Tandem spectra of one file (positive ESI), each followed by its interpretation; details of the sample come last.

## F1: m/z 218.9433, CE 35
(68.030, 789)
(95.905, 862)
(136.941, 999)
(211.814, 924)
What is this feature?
Likely inorganic or metal-containing ion. RT = 20 s

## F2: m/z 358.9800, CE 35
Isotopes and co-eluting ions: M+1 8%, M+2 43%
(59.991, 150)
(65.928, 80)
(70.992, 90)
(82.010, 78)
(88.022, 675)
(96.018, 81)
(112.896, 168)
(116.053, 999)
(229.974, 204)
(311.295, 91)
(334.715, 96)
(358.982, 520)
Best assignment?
Probably not a sample metabolite as such: aluminium adduct ion, AlC15H8O7S+. RT = 46 s

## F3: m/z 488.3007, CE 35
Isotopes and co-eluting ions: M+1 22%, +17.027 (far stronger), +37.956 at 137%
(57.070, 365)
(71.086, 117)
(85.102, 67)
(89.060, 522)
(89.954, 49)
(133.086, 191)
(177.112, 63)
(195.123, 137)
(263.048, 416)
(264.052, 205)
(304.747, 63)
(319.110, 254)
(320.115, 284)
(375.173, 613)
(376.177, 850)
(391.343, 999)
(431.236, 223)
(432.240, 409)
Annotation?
Ion formula C29H44O4P+; adduct and structure open. The selected precursor is its M+1 isotope peak. RT = 56 s

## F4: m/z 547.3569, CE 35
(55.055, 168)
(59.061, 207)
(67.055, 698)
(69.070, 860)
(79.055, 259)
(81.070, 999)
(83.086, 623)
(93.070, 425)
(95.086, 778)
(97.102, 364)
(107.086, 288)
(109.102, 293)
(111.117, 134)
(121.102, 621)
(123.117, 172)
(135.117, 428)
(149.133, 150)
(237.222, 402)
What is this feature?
Candidate ion formulas, none certain: C31H51N2O4S+ (score 0.79, explains 100%). Under C31H51N2O4S+: peaks explained: 237.222 C16H29O+, 149.133 C11H17+, 135.117 C10H15+, 123.117 C9H15+, 121.102 C9H13+, 111.117 C8H15+, 109.102 C8H13+, 107.086 C8H11+, 97.102 C7H13+, 95.086 C7H11+, 93.070 C7H9+, 83.086 C6H11+, 81.070 C6H9+, 79.055 C6H7+, 69.070 C5H9+, 67.055 C5H7+, 59.061 C2H7N2+, 55.055 C4H7+. The spectrum may be mixed. RT = 57 s

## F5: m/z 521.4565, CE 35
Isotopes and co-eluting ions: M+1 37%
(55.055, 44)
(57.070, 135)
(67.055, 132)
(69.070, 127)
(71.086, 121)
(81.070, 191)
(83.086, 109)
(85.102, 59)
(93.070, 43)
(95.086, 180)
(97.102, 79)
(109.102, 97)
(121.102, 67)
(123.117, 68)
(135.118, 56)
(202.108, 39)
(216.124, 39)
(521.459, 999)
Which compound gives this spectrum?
Not annotated. RT = 60 s

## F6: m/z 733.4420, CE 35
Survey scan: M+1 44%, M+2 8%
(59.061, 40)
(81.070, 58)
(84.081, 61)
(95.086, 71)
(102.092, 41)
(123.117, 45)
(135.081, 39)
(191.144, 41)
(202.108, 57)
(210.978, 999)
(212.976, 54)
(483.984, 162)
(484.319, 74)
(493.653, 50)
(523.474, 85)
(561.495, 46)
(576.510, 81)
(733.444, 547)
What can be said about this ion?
No confident match or formula. RT = 62 s

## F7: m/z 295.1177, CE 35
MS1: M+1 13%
(85.936, 183)
(93.917, 160)
(93.963, 159)
(105.070, 168) C8H9+
(117.920, 161)
(123.081, 332) C8H11O+
(133.066, 999) C9H9O+
(133.096, 171)
(136.844, 168)
(142.024, 171)
What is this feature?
Best ion formula, uncertain: C15H19O6+. RT = 71 s

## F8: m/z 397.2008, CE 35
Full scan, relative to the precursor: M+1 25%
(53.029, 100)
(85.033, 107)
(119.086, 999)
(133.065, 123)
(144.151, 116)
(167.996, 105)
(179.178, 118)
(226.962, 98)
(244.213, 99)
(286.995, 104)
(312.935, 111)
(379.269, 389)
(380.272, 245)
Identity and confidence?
Ion formula C24H29O5+; adduct and structure open. A better scan would help confirm this. RT = 71 s

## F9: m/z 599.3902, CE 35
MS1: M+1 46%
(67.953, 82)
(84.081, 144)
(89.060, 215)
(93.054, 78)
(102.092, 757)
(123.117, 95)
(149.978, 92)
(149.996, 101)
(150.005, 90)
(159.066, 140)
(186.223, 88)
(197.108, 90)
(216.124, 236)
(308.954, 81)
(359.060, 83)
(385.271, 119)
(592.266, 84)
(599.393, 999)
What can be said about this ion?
No annotation. RT = 73 s

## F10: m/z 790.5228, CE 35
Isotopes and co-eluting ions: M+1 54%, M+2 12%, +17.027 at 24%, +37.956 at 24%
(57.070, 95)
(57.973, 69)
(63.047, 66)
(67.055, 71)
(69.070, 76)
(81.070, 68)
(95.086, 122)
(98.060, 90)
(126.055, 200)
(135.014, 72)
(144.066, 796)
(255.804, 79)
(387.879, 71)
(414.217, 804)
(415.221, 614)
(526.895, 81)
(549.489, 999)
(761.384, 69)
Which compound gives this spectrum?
Not annotated. RT = 77 s

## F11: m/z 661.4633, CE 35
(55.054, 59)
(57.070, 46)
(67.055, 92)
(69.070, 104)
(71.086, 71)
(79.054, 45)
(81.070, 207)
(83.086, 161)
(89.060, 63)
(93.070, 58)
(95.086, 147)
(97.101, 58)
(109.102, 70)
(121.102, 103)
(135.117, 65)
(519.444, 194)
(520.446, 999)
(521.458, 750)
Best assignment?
Ion formula C35H67NO8P+; adduct and structure open. The selected precursor is its M+1 isotope peak. RT = 82 s

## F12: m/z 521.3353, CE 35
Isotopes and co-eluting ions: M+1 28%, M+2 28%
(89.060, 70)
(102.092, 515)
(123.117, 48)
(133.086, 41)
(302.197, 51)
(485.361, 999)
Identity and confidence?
Ion formula C25H50N2O7P+; adduct and structure open. This ion alone may not settle the call. Much of the strong signal is not assigned to this ion. RT = 84 s

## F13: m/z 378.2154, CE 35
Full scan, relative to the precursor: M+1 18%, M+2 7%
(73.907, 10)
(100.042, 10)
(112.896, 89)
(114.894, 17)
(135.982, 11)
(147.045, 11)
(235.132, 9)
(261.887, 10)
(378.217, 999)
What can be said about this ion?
Ion formula C18H33KN3O3+; adduct and structure open. This ion alone may not settle the call. RT = 87 s

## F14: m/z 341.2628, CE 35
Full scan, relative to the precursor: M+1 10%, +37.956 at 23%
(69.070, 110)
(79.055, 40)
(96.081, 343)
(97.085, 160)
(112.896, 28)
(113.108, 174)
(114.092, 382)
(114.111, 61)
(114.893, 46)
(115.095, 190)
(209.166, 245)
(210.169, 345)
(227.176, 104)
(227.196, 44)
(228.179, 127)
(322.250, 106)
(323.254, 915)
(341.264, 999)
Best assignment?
Neutral losses: H2O to 323.254. RT = 87 s

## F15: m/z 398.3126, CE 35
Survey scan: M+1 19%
(59.061, 999) C2H7N2+
(96.081, 40) C6H10N+
(112.896, 60)
(113.108, 36)
(114.092, 55) C6H12NO+
(114.893, 42)
(209.166, 98) C12H21N2O+
(227.176, 50) C12H23N2O2+
(322.250, 210) C18H32N3O2+ (C2H8N2O lost)
(340.261, 479) C18H34N3O3+ (C2H6N2 lost)
Best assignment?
Best ion formula, uncertain: C20H40N5O3+. This ion alone may not settle the call. RT = 88 s

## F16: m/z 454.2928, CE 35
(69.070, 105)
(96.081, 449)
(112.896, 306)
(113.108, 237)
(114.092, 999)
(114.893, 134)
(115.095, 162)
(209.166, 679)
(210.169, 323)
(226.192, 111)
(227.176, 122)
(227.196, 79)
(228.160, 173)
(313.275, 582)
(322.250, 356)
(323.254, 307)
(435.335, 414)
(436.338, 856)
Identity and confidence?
Probably LPE 16:0, C21H44NO7P, as [M+H]+. The spectrum may be mixed. RT = 88 s

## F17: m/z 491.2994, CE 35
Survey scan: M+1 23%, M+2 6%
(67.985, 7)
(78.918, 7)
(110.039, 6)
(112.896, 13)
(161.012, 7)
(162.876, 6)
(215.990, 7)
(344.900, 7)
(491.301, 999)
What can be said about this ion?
Best ion formula, uncertain: C24H44KN4O4+. This ion alone may not settle the call. RT = 89 s

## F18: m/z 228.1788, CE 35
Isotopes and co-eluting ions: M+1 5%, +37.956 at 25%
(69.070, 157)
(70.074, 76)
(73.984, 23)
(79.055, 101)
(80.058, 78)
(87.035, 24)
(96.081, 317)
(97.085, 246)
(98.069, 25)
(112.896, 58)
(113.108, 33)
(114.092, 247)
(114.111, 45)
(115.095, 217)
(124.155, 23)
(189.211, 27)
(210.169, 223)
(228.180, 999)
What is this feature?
Ion formula C12H23N2O2+; adduct and structure open. The selected precursor is its M+1 isotope peak. RT = 89 s

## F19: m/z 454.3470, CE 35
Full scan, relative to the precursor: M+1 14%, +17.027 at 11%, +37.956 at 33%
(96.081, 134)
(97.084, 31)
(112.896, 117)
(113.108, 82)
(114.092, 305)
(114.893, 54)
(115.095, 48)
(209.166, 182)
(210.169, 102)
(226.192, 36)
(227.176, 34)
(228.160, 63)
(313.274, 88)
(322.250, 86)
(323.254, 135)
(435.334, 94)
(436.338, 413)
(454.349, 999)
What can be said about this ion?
Likely formula C24H44N4O4 ([M+H]+, ion C24H45N4O4+). The selected precursor is its M+1 isotope peak. RT = 90 s

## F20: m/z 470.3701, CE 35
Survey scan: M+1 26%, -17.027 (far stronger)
(96.081, 49) C6H10N+
(112.896, 129)
(113.108, 48) C6H13N2+
(114.092, 168) C6H12NO+
(114.893, 55)
(209.166, 209) C12H21N2O+
(226.192, 49) C12H24N3O+
(227.176, 31)
(228.160, 47) C12H22NO3+
(262.759, 33)
(322.251, 165) C18H32N3O2+
(435.335, 307) C24H43N4O3+ (H2O + NH3 lost)
(453.345, 999) C24H45N4O4+ (NH3 lost)
Best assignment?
Tentatively O=C1CCCCCNC(=O)CCCCCNC(=O)CCCCCNC(=O)CCCCCN1 (C24H44N4O4, [M+NH4]+). RT = 90 s.
Candidates for C24H44N4O4 [M+NH4]+, with the chance of each: O=C1CCCCCNC(=O)CCCCCNC(=O)CCCCCNC(=O)CCCCCN1: 62%; not listed: 38%

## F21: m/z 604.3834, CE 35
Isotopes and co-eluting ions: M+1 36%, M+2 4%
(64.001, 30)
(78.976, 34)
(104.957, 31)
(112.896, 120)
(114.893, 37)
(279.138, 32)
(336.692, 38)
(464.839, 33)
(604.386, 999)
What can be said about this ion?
Best ion formula, uncertain: C30H55KN5O5+. This ion alone may not settle the call. RT = 91 s

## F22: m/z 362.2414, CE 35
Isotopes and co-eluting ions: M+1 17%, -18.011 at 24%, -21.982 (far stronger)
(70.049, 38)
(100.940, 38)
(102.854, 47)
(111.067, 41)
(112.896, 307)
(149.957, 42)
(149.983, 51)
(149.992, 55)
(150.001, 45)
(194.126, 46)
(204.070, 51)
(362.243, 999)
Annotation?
Ion formula C18H33N3NaO3+; adduct and structure open. This ion alone may not settle the call. RT = 91 s

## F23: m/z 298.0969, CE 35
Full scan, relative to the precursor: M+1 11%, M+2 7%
(61.011, 33)
(136.062, 999) C5H6N5+
(149.979, 32)
What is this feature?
[M+H]+ of C11H15N5O3S; a weak lead is 5'-methylthioadenosine, CSCC1OC(n2cnc3c(N)ncnc32)C(O)C1O or something close to it. RT = 95 s.
Candidates for C11H15N5O3S [M+H]+, with the chance of each: 5'-methylthioadenosine, CSCC1OC(n2cnc3c(N)ncnc32)C(O)C1O: 21%; not listed: 79%

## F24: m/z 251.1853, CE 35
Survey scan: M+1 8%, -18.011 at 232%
(57.034, 173) C3H5O+
(59.050, 999) C3H7O+
(65.924, 46)
(76.028, 46)
(101.011, 45)
(110.072, 47)
(118.997, 47)
(137.997, 47)
(140.846, 43)
What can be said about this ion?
Tentatively Tetrapropylene glycol, CC(O)COC(C)COC(C)COC(C)CO (C12H26O5, [M+H]+). RT = 105 s.
Candidates for C12H26O5 [M+H]+, with the chance of each: Tetrapropylene glycol, CC(O)COC(C)COC(C)COC(C)CO: 65%; not listed: 35%

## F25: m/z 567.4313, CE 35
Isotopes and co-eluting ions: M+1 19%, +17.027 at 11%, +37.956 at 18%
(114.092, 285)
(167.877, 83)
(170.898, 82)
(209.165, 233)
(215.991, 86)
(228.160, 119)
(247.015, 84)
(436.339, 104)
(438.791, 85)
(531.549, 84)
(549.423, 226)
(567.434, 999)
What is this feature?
Best ion formula, uncertain: C30H56N5O5+. The selected precursor is its M+1 isotope peak. RT = 135 s

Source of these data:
Sample origin: Vibrio cholerae
Acquired on: Thermo Fusion Orbitrap
Study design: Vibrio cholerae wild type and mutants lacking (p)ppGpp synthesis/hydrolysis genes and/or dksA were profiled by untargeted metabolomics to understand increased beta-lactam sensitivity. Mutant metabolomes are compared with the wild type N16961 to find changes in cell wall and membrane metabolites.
Method: hilic pos
Strain: N16961 background
Material: bacterial cells
This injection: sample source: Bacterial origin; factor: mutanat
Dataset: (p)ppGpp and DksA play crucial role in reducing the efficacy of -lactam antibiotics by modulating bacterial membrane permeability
